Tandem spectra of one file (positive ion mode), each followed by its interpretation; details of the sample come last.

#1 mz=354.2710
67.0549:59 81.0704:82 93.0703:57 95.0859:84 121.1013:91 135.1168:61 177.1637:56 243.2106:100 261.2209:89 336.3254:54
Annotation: Low-mass fragments fit 135.1168 C10H15+, 121.1013 C9H13+, 95.0859 C7H11+, 93.0703 C7H9+, 81.0704 C6H9+, 67.0549 C5H7+. Retention 1306 s.

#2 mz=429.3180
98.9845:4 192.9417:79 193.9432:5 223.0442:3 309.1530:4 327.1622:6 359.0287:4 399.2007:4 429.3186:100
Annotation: Ion formula C22H46NaO6+; adduct and structure open. Another ion of the same compound would help confirm this. Retention 1303 s.

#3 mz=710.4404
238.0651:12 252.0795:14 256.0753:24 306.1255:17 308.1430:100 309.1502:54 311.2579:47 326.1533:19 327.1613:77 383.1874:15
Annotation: Ranked ion formulas (unconfirmed): C45H60NO6+, score 0.27. Retention 1295 s.

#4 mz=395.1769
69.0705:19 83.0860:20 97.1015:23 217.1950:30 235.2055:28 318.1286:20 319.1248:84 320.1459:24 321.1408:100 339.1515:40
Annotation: Neutral losses: C2H5NO2 to 320.1459. Low-mass fragments fit 97.1015 C7H13+, 83.0860 C6H11+, 69.0705 C5H9+. Ranked ion formulas (unconfirmed): C25H28ClO2+, score 0.23. Retention 1295 s.

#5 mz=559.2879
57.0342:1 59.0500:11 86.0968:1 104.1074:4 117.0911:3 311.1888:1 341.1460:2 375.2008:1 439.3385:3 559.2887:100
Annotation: Low-mass fragments fit 117.0911 C6H13O2+, 104.1074 C5H14NO+, 86.0968 C5H12N+, 59.0500 C3H7O+, 57.0342 C3H5O+. Often a marker: 104.1074 (choline); isomers are possible. Retention 1305 s.

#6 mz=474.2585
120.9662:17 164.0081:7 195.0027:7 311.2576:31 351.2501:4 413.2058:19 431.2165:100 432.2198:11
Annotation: Tentatively the lipid LPE 16:1 (C21H42NO7P, [M+Na]+). (p = 0.52). Retention 1300 s.
Peak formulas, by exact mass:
431.2165: C19H37NaO7P+ loss of C2H5N
413.2058: C19H35NaO6P+ loss of C2H7NO
351.2501: C19H36NaO4+
195.0027: C3H9NaO6P+
164.0081: C2H8NNaO4P+

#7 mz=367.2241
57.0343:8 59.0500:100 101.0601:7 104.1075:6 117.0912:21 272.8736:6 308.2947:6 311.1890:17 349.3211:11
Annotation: Low-mass fragments fit 117.0912 C6H13O2+, 104.1075 C5H14NO+, 101.0601 C5H9O2+, 59.0500 C3H7O+, 57.0343 C3H5O+. Ranked ion formulas (unconfirmed): C17H36O6P+, score 0.37. Retention 1309 s.

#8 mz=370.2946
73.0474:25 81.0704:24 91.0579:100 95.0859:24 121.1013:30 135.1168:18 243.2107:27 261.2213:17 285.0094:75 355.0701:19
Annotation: C21H40NO4+; most likely C21H36O4 as [M+NH4]+. No structure assigned. (p = 0.94). Retention 1306 s.
Peak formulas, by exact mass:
261.2213: C18H29O+
243.2107: C18H27+
135.1168: C10H15+
121.1013: C9H13+
95.0859: C7H11+
81.0704: C6H9+

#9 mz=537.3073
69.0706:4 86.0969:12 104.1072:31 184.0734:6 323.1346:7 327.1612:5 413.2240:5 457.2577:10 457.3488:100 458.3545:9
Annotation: Low-mass fragments fit 104.1072 C5H14NO+, 86.0969 C5H12N+. Often a marker: 104.1072 (choline); isomers are possible. Retention 1310 s.

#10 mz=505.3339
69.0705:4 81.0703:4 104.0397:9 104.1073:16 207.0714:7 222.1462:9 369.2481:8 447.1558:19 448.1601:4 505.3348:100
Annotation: Tentative composition C24H50NaO9+. Another ion of the same compound would help confirm this. Retention 1303 s.

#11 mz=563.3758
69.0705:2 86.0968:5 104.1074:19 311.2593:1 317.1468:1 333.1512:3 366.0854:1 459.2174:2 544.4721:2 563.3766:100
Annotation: Low-mass fragments fit 104.1074 C5H14NO+, 86.0968 C5H12N+, 69.0705 C5H9+. Often a marker: 104.1074 (choline); isomers are possible. Retention 1305 s.

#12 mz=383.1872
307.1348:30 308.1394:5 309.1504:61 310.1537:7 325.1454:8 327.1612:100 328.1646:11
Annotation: Probably not a sample metabolite as such: iron adduct ion, FeC14H37N3O3S+. (p = 0.61). Retention 1304 s.

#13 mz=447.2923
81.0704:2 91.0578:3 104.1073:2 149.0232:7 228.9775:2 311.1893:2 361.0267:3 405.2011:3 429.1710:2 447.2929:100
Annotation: Low-mass fragments fit 104.1073 C5H14NO+, 81.0704 C6H9+. Often a marker: 104.1073 (choline); isomers are possible. Retention 1302 s.

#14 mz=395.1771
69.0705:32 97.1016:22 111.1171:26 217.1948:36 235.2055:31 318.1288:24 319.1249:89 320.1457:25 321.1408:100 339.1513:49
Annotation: Neutral losses: C2H5NO2 to 320.1457. Low-mass fragments fit 111.1171 C8H15+, 97.1016 C7H13+, 69.0705 C5H9+. Retention 1307 s.

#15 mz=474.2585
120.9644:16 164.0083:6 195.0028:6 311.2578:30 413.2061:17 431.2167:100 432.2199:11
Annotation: Tentatively the lipid LPE 16:1 (C21H42NO7P, [M+Na]+). (p = 0.52). Retention 1305 s.
Peak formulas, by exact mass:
431.2167: C19H37NaO7P+ loss of C2H5N
413.2061: C19H35NaO6P+ loss of C2H7NO
195.0028: C3H9NaO6P+
164.0083: C2H8NNaO4P+

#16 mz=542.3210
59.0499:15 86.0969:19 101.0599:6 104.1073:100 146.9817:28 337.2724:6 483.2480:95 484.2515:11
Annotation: C26H50NNaO7P+; most likely C26H50NO7P as [M+Na]+. No structure assigned. Likely class: Glycerophospholipids. (p = 0.96). Retention 1303 s.
Peak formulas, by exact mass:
483.2480: C23H41NaO7P+ loss of C3H9N
337.2724: C19H38NaO3+
146.9817: C2H5NaO4P+
104.1073: C5H14NO+
101.0599: C5H9O2+
86.0969: C5H12N+
59.0499: C3H7O+

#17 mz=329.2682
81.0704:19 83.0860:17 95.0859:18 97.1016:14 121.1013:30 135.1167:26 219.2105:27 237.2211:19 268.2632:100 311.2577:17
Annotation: Ion formula C19H37O4+; adduct and structure open. Likely class: Glycerolipids. (p = 1.00). Retention 1294 s.
Peak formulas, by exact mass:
311.2577: C19H35O3+ loss of H2O
237.2211: C16H29O+ loss of C3H8O3
219.2105: C16H27+
135.1167: C10H15+
121.1013: C9H13+
97.1016: C7H13+
95.0859: C7H11+
83.0860: C6H11+
81.0704: C6H9+

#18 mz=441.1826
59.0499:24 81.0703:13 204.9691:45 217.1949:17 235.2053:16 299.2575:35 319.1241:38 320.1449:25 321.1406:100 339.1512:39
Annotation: Low-mass fragments fit 81.0703 C6H9+, 59.0499 C3H7O+. Retention 1292 s.

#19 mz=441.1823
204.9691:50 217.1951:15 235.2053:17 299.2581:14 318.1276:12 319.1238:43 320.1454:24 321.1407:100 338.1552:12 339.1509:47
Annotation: No annotation. Retention 1304 s.

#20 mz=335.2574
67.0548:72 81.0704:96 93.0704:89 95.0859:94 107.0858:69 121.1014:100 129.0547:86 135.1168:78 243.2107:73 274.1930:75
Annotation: Tentatively the lipid MG 18:3 (C21H36O4, [M+H-H2O]+). (p = 0.50). Retention 1307 s.
Peak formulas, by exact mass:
274.1930: C18H26O2+•
243.2107: C18H27+ loss of C3H8O3
135.1168: C10H15+
129.0547: C6H9O3+
121.1014: C9H13+
107.0858: C8H11+
95.0859: C7H11+
93.0704: C7H9+
81.0704: C6H9+
67.0548: C5H7+

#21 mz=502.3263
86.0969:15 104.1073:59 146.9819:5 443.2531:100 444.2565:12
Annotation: C24H50NNaO6P+; most likely C24H50NO6P as [M+Na]+. No structure assigned. Likely class: Glycerophospholipids. (p = 1.00). Retention 1309 s.
Peak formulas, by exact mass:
443.2531: C21H41NaO6P+ loss of C3H9N
146.9819: C2H5NaO4P+
104.1073: C5H14NO+
86.0969: C5H12N+

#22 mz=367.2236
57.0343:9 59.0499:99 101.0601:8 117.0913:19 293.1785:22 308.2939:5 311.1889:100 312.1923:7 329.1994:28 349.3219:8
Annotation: Tentative composition C19H36KO4+. Another ion of the same compound would help confirm this. Much of the strong signal is not assigned to this ion. Retention 1297 s.

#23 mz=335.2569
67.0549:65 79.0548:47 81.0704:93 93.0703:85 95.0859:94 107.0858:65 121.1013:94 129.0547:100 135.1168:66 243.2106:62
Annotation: Tentatively the lipid MG 18:3 (C21H36O4, [M+H-H2O]+). (p = 0.50). Retention 1301 s.
Peak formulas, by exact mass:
243.2106: C18H27+ loss of C3H8O3
135.1168: C10H15+
129.0547: C6H9O3+
121.1013: C9H13+
107.0858: C8H11+
95.0859: C7H11+
93.0703: C7H9+
81.0704: C6H9+
79.0548: C6H7+
67.0549: C5H7+

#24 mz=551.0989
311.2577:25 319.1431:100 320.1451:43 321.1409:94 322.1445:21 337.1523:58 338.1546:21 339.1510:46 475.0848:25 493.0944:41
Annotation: Not annotated. Retention 1292 s.

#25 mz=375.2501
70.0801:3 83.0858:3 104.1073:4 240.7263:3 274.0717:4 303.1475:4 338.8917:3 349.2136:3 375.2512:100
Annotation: Tentative composition C21H36NaO4+. This scan alone may not settle the call. Retention 1308 s.

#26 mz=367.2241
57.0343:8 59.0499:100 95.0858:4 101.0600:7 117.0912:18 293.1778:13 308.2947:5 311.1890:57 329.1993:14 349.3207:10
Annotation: Probably MG 16:1, C19H36O4, as [M+K]+. Another ion of the same compound would help confirm this. (p = 0.80). Retention 1303 s.
Peak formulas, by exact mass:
117.0912: C6H13O2+
101.0600: C5H9O2+
95.0858: C7H11+
59.0499: C3H7O+
57.0343: C3H5O+

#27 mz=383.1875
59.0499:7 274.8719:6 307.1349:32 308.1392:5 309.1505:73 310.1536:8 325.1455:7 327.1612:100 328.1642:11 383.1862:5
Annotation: Probably not a sample metabolite as such: iron adduct ion, FeC14H37N3O3S+. (p = 0.61). Retention 1292 s.

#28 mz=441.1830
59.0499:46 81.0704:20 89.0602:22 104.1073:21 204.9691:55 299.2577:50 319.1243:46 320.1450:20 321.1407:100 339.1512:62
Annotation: Low-mass fragments fit 104.1073 C5H14NO+, 89.0602 C4H9O2+, 81.0704 C6H9+, 59.0499 C3H7O+. Often a marker: 104.1073 (choline), 89.0602 (polyethylene glycol unit); isomers are possible. Retention 1310 s.

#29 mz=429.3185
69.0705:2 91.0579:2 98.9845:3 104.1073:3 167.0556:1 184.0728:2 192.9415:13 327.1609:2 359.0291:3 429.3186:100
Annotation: Tentative composition C22H46NaO6+. Another ion of the same compound would help confirm this. Retention 1309 s.

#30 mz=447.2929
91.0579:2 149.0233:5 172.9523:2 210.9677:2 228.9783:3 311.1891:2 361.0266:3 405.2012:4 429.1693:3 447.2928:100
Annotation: Tentative composition C21H44NaO8+. Another ion of the same compound would help confirm this. Retention 1290 s.

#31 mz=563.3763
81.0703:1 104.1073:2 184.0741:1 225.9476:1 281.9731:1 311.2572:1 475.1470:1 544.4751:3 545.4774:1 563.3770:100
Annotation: Low-mass fragments fit 104.1073 C5H14NO+, 81.0703 C6H9+. Often a marker: 104.1073 (choline); isomers are possible. Retention 1290 s.

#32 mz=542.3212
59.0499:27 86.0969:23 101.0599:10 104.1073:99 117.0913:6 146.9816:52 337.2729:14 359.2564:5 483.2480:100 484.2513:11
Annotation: C26H50NNaO7P+; most likely C26H50NO7P as [M+Na]+. No structure assigned. Likely class: Glycerophospholipids. (p = 0.96). Retention 1291 s.
Peak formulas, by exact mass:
483.2480: C23H41NaO7P+ loss of C3H9N
359.2564: C21H36NaO3+
337.2729: C19H38NaO3+
146.9816: C2H5NaO4P+
117.0913: C6H13O2+
104.1073: C5H14NO+
101.0599: C5H9O2+
86.0969: C5H12N+
59.0499: C3H7O+

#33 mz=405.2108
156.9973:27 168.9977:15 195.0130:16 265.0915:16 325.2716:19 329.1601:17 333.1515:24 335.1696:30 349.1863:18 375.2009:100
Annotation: Neutral losses: CH2O to 375.2009. Retention 1307 s.

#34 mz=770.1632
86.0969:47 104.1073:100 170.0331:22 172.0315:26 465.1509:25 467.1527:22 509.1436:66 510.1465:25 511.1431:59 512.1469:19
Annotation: Low-mass fragments fit 104.1073 C5H14NO+, 86.0969 C5H12N+. Often a marker: 104.1073 (choline); isomers are possible. Retention 1309 s.

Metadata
Organism: Bathymodiolus azoricus
Instrument: Q Exactive
Study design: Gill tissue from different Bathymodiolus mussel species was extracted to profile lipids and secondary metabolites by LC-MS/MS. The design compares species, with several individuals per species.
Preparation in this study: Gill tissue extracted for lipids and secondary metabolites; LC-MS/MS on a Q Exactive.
Sample metadata: material: gill tissue
Title: Bathymodiolus comp
